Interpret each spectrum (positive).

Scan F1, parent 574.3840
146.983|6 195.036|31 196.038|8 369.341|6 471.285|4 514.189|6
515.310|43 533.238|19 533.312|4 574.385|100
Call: Ion formula C28H58NNaO7P+; adduct and structure open. This scan alone may not settle the call. Retention 3.3 min.

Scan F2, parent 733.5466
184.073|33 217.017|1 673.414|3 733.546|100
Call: Ion formula probably C39H78N2O8P+. Retention 3.5 min.
Peak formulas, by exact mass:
- 184.073 = C5H15NO4P+
- 733.546 = C39H78N2O8P+ (precursor)

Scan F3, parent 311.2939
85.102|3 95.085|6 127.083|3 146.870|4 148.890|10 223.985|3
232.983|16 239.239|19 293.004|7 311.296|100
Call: Ion formula probably C20H39O2+. This scan alone may not settle the call. Retention 3.9 min.

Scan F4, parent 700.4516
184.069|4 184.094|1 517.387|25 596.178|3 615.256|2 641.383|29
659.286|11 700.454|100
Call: Tentatively the lipid PC 27:1;O (C35H68NO9P, [M+Na]+). Retention 3.1 min.
Peak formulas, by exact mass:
- 641.383 = C32H59NaO9P+ loss of C3H9N
- 700.454 = C35H68NNaO9P+ (precursor)

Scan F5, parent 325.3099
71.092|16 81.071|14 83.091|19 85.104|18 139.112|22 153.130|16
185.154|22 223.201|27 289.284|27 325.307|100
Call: Small ions: 81.071 C6H9+. No confident formula. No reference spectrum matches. Retention 4.0 min.

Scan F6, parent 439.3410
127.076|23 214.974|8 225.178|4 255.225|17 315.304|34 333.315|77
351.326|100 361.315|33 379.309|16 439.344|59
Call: Likely formula C26H46O5 ([M+H]+, ion C26H47O5+). This scan alone may not settle the call. Retention 4.0 min.
Peak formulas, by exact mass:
- 127.076 = C7H11O2+
- 315.304 = C23H39+
- 333.315 = C23H41O+
- 351.326 = C23H43O2+ loss of C3H4O3
- 439.344 = C26H47O5+ (precursor)
Chance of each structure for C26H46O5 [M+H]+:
- CCCCCCCCCCCCCCCCCC=C1CC(CO)(COC(C)=O)OC1=O (0.40)
- something else (0.60)

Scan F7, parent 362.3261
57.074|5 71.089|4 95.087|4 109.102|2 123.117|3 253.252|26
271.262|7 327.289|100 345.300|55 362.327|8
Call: Probably MG 17:0, C20H40O4, as [M+NH4]+. Retention 3.2 min.
Peak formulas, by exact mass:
- 253.252 = C17H33O+
- 271.262 = C17H35O2+ loss of C3H9NO2
- 327.289 = C20H39O3+ loss of H2O + NH3
- 345.300 = C20H41O4+ loss of NH3
- 362.327 = C20H44NO4+ (precursor)

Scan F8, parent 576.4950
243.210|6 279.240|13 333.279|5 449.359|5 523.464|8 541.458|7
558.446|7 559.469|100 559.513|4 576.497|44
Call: Likely formula C36H62O4 ([M+NH4]+, ion C36H66NO4+). This scan alone may not settle the call. Retention 3.9 min.
Peak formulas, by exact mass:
- 243.210 = C18H27+
- 333.279 = C22H37O2+
- 559.469 = C36H63O4+ loss of NH3
- 576.497 = C36H66NO4+ (precursor)
Chance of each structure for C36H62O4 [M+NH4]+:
- CCCCCC1C=CC2C(C=CC(CCCCCCCC(=O)O)C2CCCCCCCC(=O)O)C1CCCCC (0.07)
- CCCCCC=CCC=CCC=CCC=CCCCC(=O)OCCCCCCCCCCCCCCCC(=O)O (0.03)
- something else (0.90)

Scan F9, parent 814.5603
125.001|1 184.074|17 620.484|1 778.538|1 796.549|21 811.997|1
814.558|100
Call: Ion formula probably C44H81NO10P+. Retention 3.8 min.
Peak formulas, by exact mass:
- 184.074 = C5H15NO4P+
- 778.538 = C44H77NO8P+ loss of 2 H2O
- 796.549 = C44H79NO9P+ loss of H2O
- 814.558 = C44H81NO10P+ (precursor)

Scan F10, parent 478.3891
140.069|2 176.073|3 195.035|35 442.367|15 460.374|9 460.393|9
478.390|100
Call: Ion formula C29H52NO4+; adduct and structure open. This scan alone may not settle the call. Retention 3.4 min.

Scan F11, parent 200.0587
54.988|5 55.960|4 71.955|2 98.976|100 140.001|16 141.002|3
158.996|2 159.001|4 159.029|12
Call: Likely calcium adduct ion: CaC7H14NO3+. Retention 3.9 min.

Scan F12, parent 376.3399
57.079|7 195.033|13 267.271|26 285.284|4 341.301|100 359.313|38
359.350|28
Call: Ion formula probably C21H46NO4+. Another ion of the same compound would help confirm this. Retention 3.7 min.

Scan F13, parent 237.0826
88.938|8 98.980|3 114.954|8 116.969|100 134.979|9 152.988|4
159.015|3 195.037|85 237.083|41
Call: Likely calcium adduct ion: CaC8H21O3S+. Retention 3.1 min.

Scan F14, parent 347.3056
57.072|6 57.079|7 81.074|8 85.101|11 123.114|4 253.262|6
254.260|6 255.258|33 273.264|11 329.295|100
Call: Ion formula probably C20H41O4+. The selected precursor is its M+2 isotope peak. Retention 3.2 min.

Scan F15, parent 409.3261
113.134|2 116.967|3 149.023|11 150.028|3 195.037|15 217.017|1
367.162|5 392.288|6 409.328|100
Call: Ion formula probably C23H46NaO4+. Another ion of the same compound would help confirm this. Retention 4.0 min.

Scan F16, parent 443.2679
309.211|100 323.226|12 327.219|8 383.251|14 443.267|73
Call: Precursor loses C2H4O2 to 383.251. Ranked ion formulas (unconfirmed): C29H35N2O2+ (90% of fragment height). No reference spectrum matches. Retention 3.2 min.

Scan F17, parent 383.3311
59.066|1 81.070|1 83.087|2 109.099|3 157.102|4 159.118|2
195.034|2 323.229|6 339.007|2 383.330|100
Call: Small ions: 159.118 C12H15+, 157.102 C12H13+, 81.070 C6H9+. No confident formula. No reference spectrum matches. Retention 3.4 min.

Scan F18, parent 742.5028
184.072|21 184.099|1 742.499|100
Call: Ion formula probably C40H73NO9P+. This scan alone may not settle the call. Retention 3.8 min.
Peak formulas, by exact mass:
- 184.072 = C9H12O4+•
- 742.499 = C40H73NO9P+ (precursor)

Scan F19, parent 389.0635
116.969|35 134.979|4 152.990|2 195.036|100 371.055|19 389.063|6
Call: Possibly a dimer of the ion at 195.036. Precursor loses H2O to 371.055. No confident formula. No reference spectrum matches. Retention 3.1 min.

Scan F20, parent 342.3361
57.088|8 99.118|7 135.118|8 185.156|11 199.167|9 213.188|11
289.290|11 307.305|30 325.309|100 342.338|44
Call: Ion formula C21H44NO2+; adduct and structure open. This scan alone may not settle the call. Retention 4.0 min.
Peak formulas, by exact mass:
- 99.118 = C7H15+
- 289.290 = C21H37+ loss of 2 H2O + NH3
- 325.309 = C21H41O2+ loss of NH3
- 342.338 = C21H44NO2+ (precursor)

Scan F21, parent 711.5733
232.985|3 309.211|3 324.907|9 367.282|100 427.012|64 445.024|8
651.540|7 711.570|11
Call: Ion formula probably C40H80NaO8+. Retention 3.2 min.
Peak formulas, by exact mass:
- 367.282 = C20H40NaO4+
- 711.570 = C40H80NaO8+ (precursor)

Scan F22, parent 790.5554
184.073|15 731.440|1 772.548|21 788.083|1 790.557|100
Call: Ion formula probably C42H81NO10P+. Retention 3.5 min.
Peak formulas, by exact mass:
- 184.073 = C5H15NO4P+
- 772.548 = C42H79NO9P+ loss of H2O
- 790.557 = C42H81NO10P+ (precursor)

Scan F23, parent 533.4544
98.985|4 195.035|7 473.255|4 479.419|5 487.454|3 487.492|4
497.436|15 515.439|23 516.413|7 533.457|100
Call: Ion formula probably C34H61O4+. Retention 3.6 min.

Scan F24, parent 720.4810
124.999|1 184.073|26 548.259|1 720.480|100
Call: Ion formula probably C37H71NO10P+. Retention 3.2 min.
Peak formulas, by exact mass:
- 184.073 = C5H15NO4P+
- 720.480 = C37H71NO10P+ (precursor)

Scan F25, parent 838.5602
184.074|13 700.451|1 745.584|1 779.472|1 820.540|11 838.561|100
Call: Ion formula probably C46H81NO10P+. Retention 3.9 min.
Peak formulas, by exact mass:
- 184.074 = C5H15NO4P+
- 700.451 = C37H67NO9P+
- 838.561 = C46H81NO10P+ (precursor)

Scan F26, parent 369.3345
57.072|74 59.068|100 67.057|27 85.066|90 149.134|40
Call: Ion formula probably C23H45O3+. Retention 4.0 min.

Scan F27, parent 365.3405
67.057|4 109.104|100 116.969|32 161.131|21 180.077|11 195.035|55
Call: Ion formula probably C24H45O2+. Another ion of the same compound would help confirm this. Retention 3.7 min.

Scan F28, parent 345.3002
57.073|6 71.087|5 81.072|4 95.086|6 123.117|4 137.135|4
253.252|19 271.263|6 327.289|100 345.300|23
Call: Tentatively the lipid MG 17:0 (C20H40O4, [M+H]+). Retention 3.2 min.
Peak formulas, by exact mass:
- 95.086 = C7H11+
- 253.252 = C17H33O+ loss of C3H8O3
- 271.263 = C17H35O2+ loss of C3H6O2
- 327.289 = C20H39O3+ loss of H2O
- 345.300 = C20H41O4+ (precursor)

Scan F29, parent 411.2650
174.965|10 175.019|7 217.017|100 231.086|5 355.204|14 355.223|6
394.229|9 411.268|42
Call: Precursor loses C4H8 to 355.204. Ranked ion formulas (unconfirmed): C22H39N2O3S+ (80% of fragment height). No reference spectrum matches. Retention 4.0 min.

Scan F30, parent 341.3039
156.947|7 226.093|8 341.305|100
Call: Ion formula C21H41O3+; adduct and structure open. This scan alone may not settle the call. Retention 3.7 min.

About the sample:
Organism listed for the study: Homo sapiens/Rattus norvegicus
Study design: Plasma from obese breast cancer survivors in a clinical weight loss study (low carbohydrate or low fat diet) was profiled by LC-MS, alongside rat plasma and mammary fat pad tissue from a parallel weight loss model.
Method: QTOF positive mode
Dataset: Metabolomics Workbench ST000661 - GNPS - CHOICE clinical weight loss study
